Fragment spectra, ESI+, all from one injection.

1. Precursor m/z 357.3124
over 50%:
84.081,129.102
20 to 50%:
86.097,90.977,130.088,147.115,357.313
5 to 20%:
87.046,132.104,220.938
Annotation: Fragments with one fitting formula: 129.102 C6H13N2O+, 86.097 C5H12N+, 84.081 C5H10N+. Possible markers: 86.097 (leucine or isoleucine immonium), 84.081 (lysine or pipecolate immonium). No confident formula. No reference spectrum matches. Observed at 2.9 min.

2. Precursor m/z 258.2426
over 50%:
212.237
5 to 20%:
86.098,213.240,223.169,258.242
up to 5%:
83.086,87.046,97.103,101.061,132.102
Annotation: Neutral losses: CH2O2 to 212.237. Tentative composition C15H32NO2+. The call may need more than this one scan. Observed at 3.0 min.

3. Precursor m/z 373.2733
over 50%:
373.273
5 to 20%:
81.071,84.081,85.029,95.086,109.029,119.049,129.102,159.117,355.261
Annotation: Fragments with one fitting formula: 159.117 C12H15+, 129.102 C6H13N2O+, 95.086 C7H11+, 85.029 C4H5O2+, 84.081 C5H10N+. Possible markers: 84.081 (lysine or pipecolate immonium). No confident formula. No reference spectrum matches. Observed at 3.0 min.

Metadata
Organism: Rothia sp.
Mass spectrometer: Q-Exactive
Preparation in this study: Methanol extracts of Rothia isolates analysed by non-targeted LC-MS/MS on a Q-Exactive.
Extract: methanol
Strain: isolate 32
Data set: Rothia Isolates
Keywords: Metabolic profile, Rothia, Valinomycin, non-targeted LC-MS/MS
Accession: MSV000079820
